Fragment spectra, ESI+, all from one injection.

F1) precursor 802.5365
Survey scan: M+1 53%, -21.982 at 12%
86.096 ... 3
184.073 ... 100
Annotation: Probably PC 38:7;O, C46H78NO9P, as [M+H-H2O]+. RT 738 s. Collision energy 27.5.

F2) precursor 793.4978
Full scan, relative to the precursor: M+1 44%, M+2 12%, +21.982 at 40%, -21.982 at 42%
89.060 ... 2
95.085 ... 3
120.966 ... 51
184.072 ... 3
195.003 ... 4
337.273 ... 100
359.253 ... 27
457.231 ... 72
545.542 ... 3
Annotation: Likely formula C42H75O10P ([M+Na]+, ion C42H75NaO10P+). RT 742 s. Collision energy 27.5.
Peak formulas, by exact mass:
- m/z 195.003 C3H9NaO6P+
- m/z 337.273 C21H37O3+
- m/z 457.231 C21H39NaO7P+

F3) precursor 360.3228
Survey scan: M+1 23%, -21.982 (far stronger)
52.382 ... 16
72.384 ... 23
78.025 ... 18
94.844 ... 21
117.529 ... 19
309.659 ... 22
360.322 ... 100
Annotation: The ion is C22H43NNaO+. Another ion of the same compound would help confirm this. RT 744 s. Collision energy 27.5.

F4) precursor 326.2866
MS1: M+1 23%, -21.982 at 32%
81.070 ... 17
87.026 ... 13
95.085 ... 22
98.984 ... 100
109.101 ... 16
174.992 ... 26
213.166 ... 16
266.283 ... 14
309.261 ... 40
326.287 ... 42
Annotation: Likely formula C20H39NS ([M+H]+, ion C20H40NS+). A better scan would help confirm this. RT 746 s. Collision energy 27.5.
Peak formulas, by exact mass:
- m/z 81.070 C6H9+
- m/z 87.026 C4H7S+
- m/z 95.085 C7H11+
- m/z 109.101 C8H13+
- m/z 213.166 C13H25S+
- m/z 266.283 C18H36N+ loss of C2H4S
- m/z 309.261 C20H37S+ loss of NH3
- m/z 326.287 C20H40NS+ precursor
Chance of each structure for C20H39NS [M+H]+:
- CCCCCCCCC=CCCCCCCCC1NCCS1 (in silico), p=15%
- none of these, p=85%

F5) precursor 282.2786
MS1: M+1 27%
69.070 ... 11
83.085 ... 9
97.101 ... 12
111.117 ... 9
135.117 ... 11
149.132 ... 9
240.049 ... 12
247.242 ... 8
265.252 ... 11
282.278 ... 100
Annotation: The ion is C18H36NO+. Likely class: Fatty Acyls. RT 747 s. Collision energy 27.5.
Peak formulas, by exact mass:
- m/z 69.070 C5H9+
- m/z 83.085 C6H11+
- m/z 97.101 C7H13+
- m/z 111.117 C8H15+
- m/z 135.117 C10H15+
- m/z 149.132 C11H17+
- m/z 247.242 C18H31+ loss of H2O + NH3
- m/z 265.252 C18H33O+ loss of NH3
- m/z 282.278 C18H36NO+ precursor

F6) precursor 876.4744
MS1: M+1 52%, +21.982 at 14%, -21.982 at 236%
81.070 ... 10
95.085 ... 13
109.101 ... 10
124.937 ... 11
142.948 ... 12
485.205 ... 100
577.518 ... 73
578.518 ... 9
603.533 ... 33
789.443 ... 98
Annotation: By mass alone: 109.101 C8H13+, 95.085 C7H11+, 81.070 C6H9+. RT 749 s. Collision energy 27.5.

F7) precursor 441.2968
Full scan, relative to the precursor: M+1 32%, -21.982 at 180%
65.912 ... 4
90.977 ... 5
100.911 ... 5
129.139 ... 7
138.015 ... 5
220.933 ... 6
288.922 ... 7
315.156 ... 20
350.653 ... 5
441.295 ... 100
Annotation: Tentative composition C26H42NaO4+. RT 753 s. Collision energy 27.5.

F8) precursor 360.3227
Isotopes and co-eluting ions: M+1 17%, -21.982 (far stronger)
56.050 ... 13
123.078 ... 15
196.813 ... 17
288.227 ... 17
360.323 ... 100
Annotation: The ion is C22H43NNaO+. Another ion of the same compound would help confirm this. RT 754 s. Collision energy 27.5.

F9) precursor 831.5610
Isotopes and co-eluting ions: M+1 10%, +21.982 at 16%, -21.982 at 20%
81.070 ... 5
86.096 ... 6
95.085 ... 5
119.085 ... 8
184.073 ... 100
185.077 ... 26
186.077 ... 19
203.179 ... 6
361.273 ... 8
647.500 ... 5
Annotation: By mass alone: 119.085 C9H11+, 95.085 C7H11+, 86.096 C5H12N+, 81.070 C6H9+. RT 757 s. Collision energy 27.5.

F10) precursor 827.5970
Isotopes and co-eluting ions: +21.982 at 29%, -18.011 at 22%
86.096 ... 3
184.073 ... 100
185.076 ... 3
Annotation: Probably PC 38:4;O, C46H84NO9P, as [M+H]+. The selected precursor is its M+1 isotope peak. RT 758 s. Collision energy 27.5.

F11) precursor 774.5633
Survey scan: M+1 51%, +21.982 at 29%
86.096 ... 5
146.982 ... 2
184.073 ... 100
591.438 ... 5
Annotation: Likely formula C42H80NO9P ([M+H]+, ion C42H81NO9P+). RT 758 s. Collision energy 27.5.
Peak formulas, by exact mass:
- m/z 86.096 C5H12N+
- m/z 591.438 C32H64O7P+

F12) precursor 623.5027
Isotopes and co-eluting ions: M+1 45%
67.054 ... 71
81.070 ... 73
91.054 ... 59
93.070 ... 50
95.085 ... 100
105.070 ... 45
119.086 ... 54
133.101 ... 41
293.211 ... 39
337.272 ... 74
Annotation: Tentative composition C41H67O4+. RT 759 s. Collision energy 27.5.
Peak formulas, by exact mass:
- m/z 67.054 C5H7+
- m/z 81.070 C6H9+
- m/z 91.054 C7H7+
- m/z 93.070 C7H9+
- m/z 95.085 C7H11+
- m/z 105.070 C8H9+
- m/z 119.086 C9H11+
- m/z 133.101 C10H13+
- m/z 293.211 C18H29O3+

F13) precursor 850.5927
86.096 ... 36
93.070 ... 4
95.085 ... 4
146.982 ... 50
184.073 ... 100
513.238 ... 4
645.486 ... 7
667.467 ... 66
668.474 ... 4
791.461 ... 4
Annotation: Likely formula C48H84NO9P ([M+H]+, ion C48H85NO9P+). A better scan would help confirm this. The spectrum may be mixed. RT 759 s. Collision energy 27.5.
Peak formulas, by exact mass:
- m/z 86.096 C5H12N+
- m/z 645.486 C36H70O7P+
- m/z 667.467 C38H68O7P+

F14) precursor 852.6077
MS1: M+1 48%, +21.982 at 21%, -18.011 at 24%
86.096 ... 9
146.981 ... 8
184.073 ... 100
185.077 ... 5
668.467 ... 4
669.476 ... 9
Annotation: A weak lead: PC 40:5;O, C48H86NO9P, [M+H]+. A better scan would help confirm this. RT 760 s. Collision energy 27.5.
Peak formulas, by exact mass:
- m/z 86.096 C5H12N+

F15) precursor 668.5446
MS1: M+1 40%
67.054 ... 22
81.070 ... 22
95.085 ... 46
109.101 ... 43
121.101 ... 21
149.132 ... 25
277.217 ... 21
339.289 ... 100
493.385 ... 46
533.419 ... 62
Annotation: Tentative composition C39H74NO7+. RT 760 s. Collision energy 27.5.
Peak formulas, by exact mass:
- m/z 67.054 C5H7+
- m/z 81.070 C6H9+
- m/z 95.085 C7H11+
- m/z 109.101 C8H13+
- m/z 121.101 C9H13+
- m/z 149.132 C11H17+
- m/z 277.217 C18H29O2+
- m/z 339.289 C21H39O3+

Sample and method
MS platform: Thermo Q Exactive Orbitrap
Run type: pooled QC
Method: positive mode
Run details: material: Heart; treatment: High Fat Diet; sample source: Heart; genotype: WT
Project: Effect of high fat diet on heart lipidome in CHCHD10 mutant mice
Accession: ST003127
